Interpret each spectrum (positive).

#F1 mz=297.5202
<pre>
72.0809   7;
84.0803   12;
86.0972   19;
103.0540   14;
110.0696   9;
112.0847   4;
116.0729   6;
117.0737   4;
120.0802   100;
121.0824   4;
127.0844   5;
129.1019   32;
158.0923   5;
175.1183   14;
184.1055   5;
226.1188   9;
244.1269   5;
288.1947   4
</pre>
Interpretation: Low-mass fragments fit 84.0803 C5H10N+, 72.0809 C4H10N+. Retention 189 s.

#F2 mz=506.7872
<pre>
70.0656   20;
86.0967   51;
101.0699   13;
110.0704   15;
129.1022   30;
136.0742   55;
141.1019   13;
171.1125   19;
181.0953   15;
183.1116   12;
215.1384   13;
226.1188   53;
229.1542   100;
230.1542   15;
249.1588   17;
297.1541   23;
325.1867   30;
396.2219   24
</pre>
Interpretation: Low-mass fragments fit 141.1019 C7H13N2O+, 129.1022 C6H13N2O+, 110.0704 C5H8N3+, 101.0699 C4H9N2O+, 86.0967 C5H12N+, 70.0656 C4H8N+. Often a marker: 86.0967 (leucine or isoleucine immonium), 70.0656 (proline immonium); isomers are possible. Retention 205 s.

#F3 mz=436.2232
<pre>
107.0478   7 <C7H7O+>;
130.0656   6;
144.0804   21 <C10H10N+>;
145.0785   3;
188.0706   4 <C11H10NO2+>;
204.0628   4;
217.0954   22 <C12H13N2O2+>;
218.1002   7;
235.0931   3;
236.1062   100 <C16H14NO+>;
237.1072   22;
238.1114   4;
250.1203   7 <C17H16NO+ (loss of C8H14N2O3)>;
274.2160   3;
292.2271   4;
294.1067   4;
323.1402   9;
330.1849   4
</pre>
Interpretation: Tentative composition C25H30N3O4+. Retention 251 s.

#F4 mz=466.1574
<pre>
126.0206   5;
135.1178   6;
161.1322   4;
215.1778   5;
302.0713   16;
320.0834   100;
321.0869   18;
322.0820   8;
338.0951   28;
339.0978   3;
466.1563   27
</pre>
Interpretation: Formula candidates: C22H23F3N3O5+ (91% of fragment height). Retention 263 s.

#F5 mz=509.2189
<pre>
411.2500   100 <C24H36NaO4+ (loss of H2O4S)>;
412.2537   27;
413.2606   7;
429.2615   21;
430.2658   5
</pre>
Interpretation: Tentative composition C24H38NaO8S+. Another ion of the same compound would help confirm this. Retention 268 s.

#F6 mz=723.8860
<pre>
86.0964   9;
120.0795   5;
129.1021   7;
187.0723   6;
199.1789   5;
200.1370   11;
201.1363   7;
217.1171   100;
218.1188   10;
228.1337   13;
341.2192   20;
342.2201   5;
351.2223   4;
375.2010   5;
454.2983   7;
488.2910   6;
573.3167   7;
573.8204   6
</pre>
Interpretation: Low-mass fragments fit 129.1021 C6H13N2O+, 86.0964 C5H12N+. Retention 269 s.

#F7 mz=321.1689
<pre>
137.0574   7;
151.0776   4;
165.0538   100 <C9H9O3+ (loss of C9H16O2)>;
165.0901   6 <C10H13O2+ (loss of C8H12O3)>;
166.0578   10;
167.0705   17;
177.0875   3;
179.0646   3;
191.0700   6 <C11H11O3+ (loss of C7H14O2)>;
191.1055   5 <C12H15O2+ (loss of C6H10O3)>;
205.0842   24 <C12H13O3+ (loss of C6H12O2)>;
206.0879   4;
221.0826   4;
233.1532   4 <C15H21O2+ (loss of C3H4O3)>;
257.1501   4;
275.1625   4;
285.1456   3;
303.1596   5
</pre>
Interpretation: Tentative composition C18H25O5+. Retention 305 s.

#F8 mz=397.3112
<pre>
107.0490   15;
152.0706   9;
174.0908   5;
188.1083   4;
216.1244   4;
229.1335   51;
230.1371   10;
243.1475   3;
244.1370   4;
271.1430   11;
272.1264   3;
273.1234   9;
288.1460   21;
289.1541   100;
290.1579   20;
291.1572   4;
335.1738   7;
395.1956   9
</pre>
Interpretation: Low-mass fragments fit 152.0706 C8H10NO2+, 107.0490 C7H7O+. Retention 317 s.

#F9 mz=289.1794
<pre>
123.0786   12;
135.0789   22 <C9H11O+ (loss of C9H14O2)>;
149.0939   10;
151.0752   100 <C9H11O2+ (loss of C9H14O)>;
152.0757   11;
163.1115   11 <C11H15O+ (loss of C7H10O2)>;
173.0965   16;
176.0822   27 <C11H12O2+•>;
177.0907   29 <C11H13O2+ (loss of C7H12O)>;
188.0833   11 <C12H12O2+•>;
189.0891   18;
190.0977   12 <C12H14O2+•>;
191.1060   78 <C12H15O2+ (loss of C6H10O)>;
192.1058   15;
203.1052   22 <C13H15O2+ (loss of C5H10O)>;
205.1207   13 <C13H17O2+ (loss of C5H8O)>;
215.1068   10 <C14H15O2+ (loss of C4H10O)>;
256.1448   11 <C17H20O2+•>
</pre>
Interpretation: C18H25O3+; most likely C18H24O3 as [M+H]+. No structure assigned. Retention 329 s.

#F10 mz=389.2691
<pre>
135.0832   7;
137.0910   7;
145.1017   7;
149.0937   18;
149.1301   6;
165.0905   100 <C10H13O2+>;
166.0927   11;
177.0892   18;
189.0930   12;
191.1048   11;
203.1062   8 <C13H15O2+ (loss of C11H22O2)>;
205.1220   24 <C13H17O2+ (loss of C11H20O2)>;
213.1220   5;
217.1198   5;
219.1351   6;
231.1346   8;
343.2606   7 <C23H35O2+ (loss of CH2O2)>;
371.2615   6
</pre>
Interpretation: Tentative composition C24H37O4+. This spectrum alone may not be enough to confirm it. Retention 400 s.
Chance of each structure for C24H36O4 [M+H]+: CC(=CCCC(C)CCCC1(C)CCc2c(C)c(O)c(C)c(C)c2O1)C(=O)O (in silico): 0.11 | not listed: 0.89

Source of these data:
Organism or sample type: Mus musculus
Acquired on: impact
Study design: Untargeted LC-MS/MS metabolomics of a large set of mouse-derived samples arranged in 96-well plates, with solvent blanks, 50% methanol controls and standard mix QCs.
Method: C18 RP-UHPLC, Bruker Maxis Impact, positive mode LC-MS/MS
Keywords: GNPS, Metabolomics, mus musculus
Repository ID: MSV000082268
